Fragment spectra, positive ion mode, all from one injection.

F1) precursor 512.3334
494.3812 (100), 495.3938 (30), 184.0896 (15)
Ion formula C24H51NO8P+; adduct and structure open. This scan alone may not settle the call. Some main peaks are unassigned, so the spectrum may be mixed. RT = 6.7 min

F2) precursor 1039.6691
184.0731 (100, C5H15NO4P+), 520.3392 (87), 104.1067 (57, C5H14NO+), 521.3423 (29), 502.3286 (17, C26H49NO6P+), 503.3324 (6), 185.0767 (5)
Ion formula probably C52H101N2O14P2+. Likely class: Glycerophospholipids. Estimated probability 0.84. RT = 6.9 min

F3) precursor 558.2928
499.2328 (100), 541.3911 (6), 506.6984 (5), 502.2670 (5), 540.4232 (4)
Ion formula probably C26H50KNO7P+. This ion alone may not settle the call. Some main peaks are unassigned, so the spectrum may be mixed. RT = 7.0 min

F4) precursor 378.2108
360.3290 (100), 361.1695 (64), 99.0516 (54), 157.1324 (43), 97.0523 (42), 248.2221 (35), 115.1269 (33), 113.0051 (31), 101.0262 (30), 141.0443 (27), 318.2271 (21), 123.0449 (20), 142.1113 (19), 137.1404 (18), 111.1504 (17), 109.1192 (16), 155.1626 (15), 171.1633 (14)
Ion formula probably C17H32NO8+. This scan alone may not settle the call. RT = 7.0 min

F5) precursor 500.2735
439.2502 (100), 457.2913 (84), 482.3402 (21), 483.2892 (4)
Ion formula C23H44NNaO7P+; adduct and structure open. This scan alone may not settle the call. RT = 7.1 min

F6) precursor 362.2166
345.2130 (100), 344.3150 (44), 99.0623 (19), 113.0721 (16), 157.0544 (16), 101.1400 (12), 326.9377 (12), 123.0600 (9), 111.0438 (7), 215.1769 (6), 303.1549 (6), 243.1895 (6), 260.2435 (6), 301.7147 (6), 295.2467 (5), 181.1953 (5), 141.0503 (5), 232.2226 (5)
Ion formula C17H32NO7+; adduct and structure open. This scan alone may not settle the call. RT = 7.1 min

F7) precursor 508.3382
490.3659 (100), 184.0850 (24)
Ion formula probably C25H51NO7P+. This scan alone may not settle the call. Some main peaks are unassigned, so the spectrum may be mixed. RT = 7.2 min

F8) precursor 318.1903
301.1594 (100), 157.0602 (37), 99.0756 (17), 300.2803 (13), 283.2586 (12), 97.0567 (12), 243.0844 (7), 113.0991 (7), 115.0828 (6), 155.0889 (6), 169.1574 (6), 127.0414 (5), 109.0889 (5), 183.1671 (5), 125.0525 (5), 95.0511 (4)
Ion formula C15H28NO6+; adduct and structure open. This scan alone may not settle the call. RT = 7.2 min

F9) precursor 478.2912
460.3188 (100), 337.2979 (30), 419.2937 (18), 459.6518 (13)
Ion formula C23H45NO7P+; adduct and structure open. This scan alone may not settle the call. RT = 7.2 min

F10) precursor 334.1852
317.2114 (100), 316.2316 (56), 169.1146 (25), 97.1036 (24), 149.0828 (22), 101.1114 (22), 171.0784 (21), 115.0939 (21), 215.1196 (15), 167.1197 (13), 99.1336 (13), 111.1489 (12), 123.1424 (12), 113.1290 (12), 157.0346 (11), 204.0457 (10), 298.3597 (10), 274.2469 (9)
Ion formula C15H28NO7+; adduct and structure open. This scan alone may not settle the call. RT = 7.2 min

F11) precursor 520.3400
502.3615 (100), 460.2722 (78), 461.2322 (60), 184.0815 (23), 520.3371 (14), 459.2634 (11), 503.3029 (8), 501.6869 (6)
Ion formula probably C26H51NO7P+. This scan alone may not settle the call. Some main peaks are unassigned, so the spectrum may be mixed. RT = 7.3 min

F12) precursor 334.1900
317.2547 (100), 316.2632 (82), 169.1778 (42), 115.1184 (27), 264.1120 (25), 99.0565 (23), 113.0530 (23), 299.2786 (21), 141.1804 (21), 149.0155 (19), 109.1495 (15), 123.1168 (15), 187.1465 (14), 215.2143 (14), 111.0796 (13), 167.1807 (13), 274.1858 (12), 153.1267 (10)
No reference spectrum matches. No confident formula. By mass alone: 153.1267 C10H17O+, 123.1168 C9H15+. RT = 7.4 min

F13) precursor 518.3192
459.2476 (100, C21H41NaO7P+ loss of C3H9N), 104.1067 (36, C5H14NO+), 146.9817 (15, C2H5NaO4P+), 313.2734 (10, C19H37O3+), 518.3206 (10, precursor)
Likely the lipid LPC 16:0 (C24H50NO7P, [M+Na]+). Estimated probability 0.73. RT = 7.5 min

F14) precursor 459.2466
459.2476 (100, precursor), 146.9816 (36, C2H5NaO4P+), 313.2733 (30, C19H37O3+ loss of C2H4NaO4P), 415.2207 (4, C19H37NaO6P+ loss of C2H4O)
Tentatively C=COP(=O)(O)OCC(O)COC(=O)CCCCCCCCCCCCCCC or a related isomer (C21H41O7P, [M+Na]+). Estimated probability 0.51. RT = 7.6 min.
Candidates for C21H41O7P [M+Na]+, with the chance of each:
0.25 C=COP(=O)(O)OCC(O)COC(=O)CCCCCCCCCCCCCCC
0.10 CCCCCCCCCCCCCCCC(=O)OCC(O)COP1(=O)OCCO1 (in silico)
0.65 none of these

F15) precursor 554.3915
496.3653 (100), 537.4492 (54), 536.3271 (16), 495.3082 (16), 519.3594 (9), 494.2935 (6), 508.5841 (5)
Ion formula probably C26H57N3O7P+. This scan alone may not settle the call. RT = 7.7 min

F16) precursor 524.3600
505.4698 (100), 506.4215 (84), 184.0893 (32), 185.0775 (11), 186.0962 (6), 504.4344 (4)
Ion formula probably C26H53NO7P+. What was isolated is the M+2 isotope of that ion. RT = 7.8 min

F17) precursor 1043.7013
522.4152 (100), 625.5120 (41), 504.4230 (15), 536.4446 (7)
Ion formula probably C52H105N2O14P2+. This scan alone may not settle the call. Some main peaks are unassigned, so the spectrum may be mixed. RT = 7.8 min

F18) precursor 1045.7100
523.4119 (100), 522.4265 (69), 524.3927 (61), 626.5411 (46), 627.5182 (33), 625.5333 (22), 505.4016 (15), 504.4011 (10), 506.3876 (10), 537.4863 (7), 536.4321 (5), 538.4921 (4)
Ion formula probably C52H105N2O14P2+. What was isolated is the M+2 isotope of that ion. RT = 7.9 min

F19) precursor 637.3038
581.2421 (100, C29H43O8P2+ loss of C4H8), 525.1801 (40, C25H35O8P2+ loss of C8H16), 393.0861 (18, C15H23O8P2+), 637.3053 (14, precursor), 582.2466 (10), 337.0234 (7, C11H15O8P2+), 469.1179 (5, C21H27O8P2+ loss of C12H24)
Ion formula probably C33H51O8P2+. Estimated probability 0.58. RT = 7.9 min.
Candidates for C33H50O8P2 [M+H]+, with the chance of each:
0.47 CC(C)(C)c1ccc(OP2(=O)OCC3(CO2)COP(=O)(Oc2ccc(C(C)(C)C)cc2C(C)(C)C)OC3)c(C(C)(C)C)c1
0.53 none of these

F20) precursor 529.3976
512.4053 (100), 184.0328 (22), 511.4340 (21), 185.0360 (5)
Ion formula probably C32H53N2O4+. This scan alone may not settle the call. Some main peaks are unassigned, so the spectrum may be mixed. RT = 7.9 min

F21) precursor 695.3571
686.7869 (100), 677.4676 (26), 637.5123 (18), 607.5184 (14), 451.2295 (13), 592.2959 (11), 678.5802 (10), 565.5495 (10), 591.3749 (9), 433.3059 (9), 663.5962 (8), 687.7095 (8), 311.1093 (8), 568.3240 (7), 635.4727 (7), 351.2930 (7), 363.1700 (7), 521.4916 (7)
Ion formula probably C35H57N2O8P2+. This ion alone may not settle the call. RT = 7.9 min

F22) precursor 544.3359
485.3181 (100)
Ion formula C26H52NNaO7P+; adduct and structure open. This scan alone may not settle the call. Some main peaks are unassigned, so the spectrum may be mixed. RT = 8.0 min

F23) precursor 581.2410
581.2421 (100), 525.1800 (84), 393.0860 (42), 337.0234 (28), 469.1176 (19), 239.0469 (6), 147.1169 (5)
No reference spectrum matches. Candidate ion formulas, none certain: C29H43O8P2+ (100% of fragment height). Neutral losses: C4H8 to 525.1800. By mass alone: 147.1169 C11H15+. RT = 8.0 min

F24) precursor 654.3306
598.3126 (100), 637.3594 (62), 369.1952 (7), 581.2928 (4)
Ion formula probably C33H54NO8P2+. This scan alone may not settle the call. RT = 8.2 min

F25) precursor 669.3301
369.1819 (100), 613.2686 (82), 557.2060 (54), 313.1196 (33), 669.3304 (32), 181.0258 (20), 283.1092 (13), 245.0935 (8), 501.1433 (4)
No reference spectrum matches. Candidate ion formulas, none certain: C34H55O9P2+ (100% of fragment height). Neutral losses: C4H8 to 613.2686. RT = 8.2 min

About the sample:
Sample origin: Homo sapiens
MS platform: LTQ Velos ETD
Material: blood plasma
Method: LC-MS/MS lipidomics positive mode
Clinical group: reference population, no known metabolic disease
Data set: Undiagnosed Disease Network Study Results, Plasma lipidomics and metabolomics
